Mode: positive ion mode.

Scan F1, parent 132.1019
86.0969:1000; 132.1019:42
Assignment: Ion C6H14NO2+, likely [M+H]+ of C6H13NO2; structure open. Class: Carboxylic acids and derivatives. tR 255 s. Energy setting: 35.
Possible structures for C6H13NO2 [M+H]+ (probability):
27% Isoleucine, CCC(C)C(N)C(=O)O
5% Leucine, CC(C)CC(N)C(=O)O
68% other
Annotated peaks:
m/z 132.1019 C6H14NO2+ precursor
m/z 86.0969 C5H12N+

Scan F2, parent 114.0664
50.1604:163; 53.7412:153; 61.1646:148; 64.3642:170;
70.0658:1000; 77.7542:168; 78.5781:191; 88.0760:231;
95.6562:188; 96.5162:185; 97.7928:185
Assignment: Best ion formula, uncertain: C4H8N3O+. This scan alone may not settle the call. Much of the strong signal is not assigned to this ion. tR 262 s. Energy setting: 35.

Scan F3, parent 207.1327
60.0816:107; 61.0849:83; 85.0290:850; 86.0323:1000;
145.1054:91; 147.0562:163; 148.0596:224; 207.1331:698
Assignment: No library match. Formula: undetermined. Losses from the precursor: C3H9N to 148.0596. tR 275 s. Energy setting: 35.

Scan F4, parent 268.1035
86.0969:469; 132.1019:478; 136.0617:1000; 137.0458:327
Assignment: Ion C10H14N5O4+, likely [M+H]+ of C10H13N5O4; structure open. Class: Purine nucleosides. The spectrum may be mixed. tR 256 s. Energy setting: 35.
Possible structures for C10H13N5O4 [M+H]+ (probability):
30% Adenosine, Nc1ncnc2c1ncn2C1OC(CO)C(O)C1O
70% other
Annotated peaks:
m/z 137.0458 C5H5N4O+
m/z 136.0617 C5H6N5+

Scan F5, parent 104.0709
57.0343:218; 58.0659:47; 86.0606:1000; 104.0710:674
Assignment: [M+H]+ of C4H9NO2; a weak lead is 3-aminoisobutanoic acid, CC(CN)C(=O)O or something close to it. tR 268 s. Energy setting: 35.
Possible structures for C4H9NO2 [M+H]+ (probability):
40% 3-aminoisobutanoic acid, CC(CN)C(=O)O
60% other
Annotated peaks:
m/z 104.0710 C4H10NO2+ precursor
m/z 86.0606 C4H8NO+
m/z 58.0659 C3H8N+
m/z 57.0343 C3H5O+

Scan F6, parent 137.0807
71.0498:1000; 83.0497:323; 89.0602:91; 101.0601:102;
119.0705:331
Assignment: [M+H]+ of C5H12O4, probably Pentaerythritol, OCC(CO)(CO)CO. Class: Organooxygen compounds. tR 249 s. Energy setting: 35.
Possible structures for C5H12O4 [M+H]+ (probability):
73% Pentaerythritol, OCC(CO)(CO)CO
4% 2-Methylerythritol, CC(O)(CO)C(O)CO
23% other
Annotated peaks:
m/z 119.0705 C5H11O3+
m/z 101.0601 C5H9O2+
m/z 89.0602 C4H9O2+
m/z 83.0497 C5H7O+
m/z 71.0498 C4H7O+

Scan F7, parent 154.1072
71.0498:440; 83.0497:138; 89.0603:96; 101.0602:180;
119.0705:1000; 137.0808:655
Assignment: [M+NH4]+ of C5H12O4, probably Pentaerythritol, OCC(CO)(CO)CO. Class: Organooxygen compounds. tR 262 s. Energy setting: 35.
Possible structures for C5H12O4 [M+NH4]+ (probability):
74% Pentaerythritol, OCC(CO)(CO)CO
3% 2-Methylerythritol, CC(O)(CO)C(O)CO
23% other
Annotated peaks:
m/z 137.0808 C5H13O4+
m/z 119.0705 C5H11O3+
m/z 101.0602 C5H9O2+
m/z 89.0603 C4H9O2+
m/z 83.0497 C5H7O+
m/z 71.0498 C4H7O+

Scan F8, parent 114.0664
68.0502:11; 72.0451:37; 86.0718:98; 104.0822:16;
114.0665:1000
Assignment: [M+H]+ of C4H7N3O, probably Creatinine, CN1CC(=O)NC1=N. tR 239 s. Energy setting: 35.
Possible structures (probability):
71% Creatinine, CN1CC(=O)NC1=N as [M+H]+
5% Creatine, CN(CC(=O)O)C(=N)N as [M+H-H2O]+
24% other
Annotated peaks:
m/z 114.0665 C4H8N3O+ precursor
m/z 86.0718 C3H8N3+
m/z 72.0451 C3H6NO+

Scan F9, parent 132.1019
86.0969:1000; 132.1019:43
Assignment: Ion C6H14NO2+, likely [M+H]+ of C6H13NO2; structure open. Class: Carboxylic acids and derivatives. tR 278 s. Energy setting: 35.
Possible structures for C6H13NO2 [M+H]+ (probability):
32% Leucine, CC(C)CC(N)C(=O)O
11% Isoleucine, CCC(C)C(N)C(=O)O
5% 3-aminopentan-3-yl formate, CCC(N)(CC)OC=O
52% other
Annotated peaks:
m/z 132.1019 C6H14NO2+ precursor
m/z 86.0969 C5H12N+

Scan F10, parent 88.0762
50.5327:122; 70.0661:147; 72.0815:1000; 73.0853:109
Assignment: Ion C4H10NO+, likely [M+H]+ of C4H9NO; structure open. tR 265 s. Energy setting: 35.

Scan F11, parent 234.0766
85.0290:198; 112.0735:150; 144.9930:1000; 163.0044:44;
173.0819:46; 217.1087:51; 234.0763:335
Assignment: [M+Na]+ of C7H17NO4S; best candidate, uncertain: C[N+](C)(CCO)CCCS(=O)(=O)[O-]. Class: Organic sulfonic acids and derivatives. tR 265 s. Energy setting: 35.
Possible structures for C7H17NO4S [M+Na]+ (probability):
57% C[N+](C)(CCO)CCCS(=O)(=O)[O-]
43% other
Annotated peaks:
m/z 234.0763 C7H17NNaO4S+ precursor
m/z 163.0044 C3H8NaO4S+
m/z 144.9930 C3H6NaO3S+
m/z 112.0735 C4H11NNaO+
m/z 85.0290 C4H5O2+

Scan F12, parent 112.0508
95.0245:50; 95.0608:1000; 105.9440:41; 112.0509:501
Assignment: Ion formula C4H6N3O+; adduct and structure open. This scan alone may not settle the call. Much of the strong signal is not assigned to this ion. The spectrum may be mixed. tR 246 s. Energy setting: 35.

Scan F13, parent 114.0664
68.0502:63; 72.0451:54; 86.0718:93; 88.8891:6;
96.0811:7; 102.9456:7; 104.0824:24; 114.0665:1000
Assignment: [M+H]+ of C4H7N3O; best candidate, uncertain: Creatinine, CN1CC(=O)NC1=N. Class: Carboxylic acids and derivatives. tR 262 s. Energy setting: 35.
Possible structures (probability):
59% Creatinine, CN1CC(=O)NC1=N as [M+H]+
5% Creatine, CN(CC(=O)O)C(=N)N as [M+H-H2O]+
36% other
Annotated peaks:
m/z 114.0665 C4H8N3O+ precursor
m/z 86.0718 C3H8N3+
m/z 72.0451 C3H6NO+

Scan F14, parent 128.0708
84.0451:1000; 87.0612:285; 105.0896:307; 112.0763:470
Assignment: Ion formula C6H10NO2+; adduct and structure open. This scan alone may not settle the call. tR 243 s. Energy setting: 35.

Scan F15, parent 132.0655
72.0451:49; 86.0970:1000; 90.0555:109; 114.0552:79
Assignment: Ion C5H10NO3+, likely [M+H]+ of C5H9NO3; structure open. Much of the strong signal is not assigned to this ion. The spectrum may be mixed. tR 252 s. Energy setting: 35.

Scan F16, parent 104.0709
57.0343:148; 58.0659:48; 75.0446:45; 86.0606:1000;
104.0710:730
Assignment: [M+H]+ of C4H9NO2; a weak lead is 3-aminoisobutanoic acid, CC(CN)C(=O)O or something close to it. tR 246 s. Energy setting: 35.
Possible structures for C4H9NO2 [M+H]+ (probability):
40% 3-aminoisobutanoic acid, CC(CN)C(=O)O
60% other
Annotated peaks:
m/z 104.0710 C4H10NO2+ precursor
m/z 86.0606 C4H8NO+
m/z 75.0446 C3H7O2+
m/z 58.0659 C3H8N+
m/z 57.0343 C3H5O+

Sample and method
Species: Mus musculus
Instrument: Thermo Q Exactive Orbitrap
Health: normal pregnancy (euglycemic)
Treatment: 13C-glucose infusion of dam for 3 hours
Time: embryonic day 10
Genotype: wild type dam
Material: fetal brain
Sample: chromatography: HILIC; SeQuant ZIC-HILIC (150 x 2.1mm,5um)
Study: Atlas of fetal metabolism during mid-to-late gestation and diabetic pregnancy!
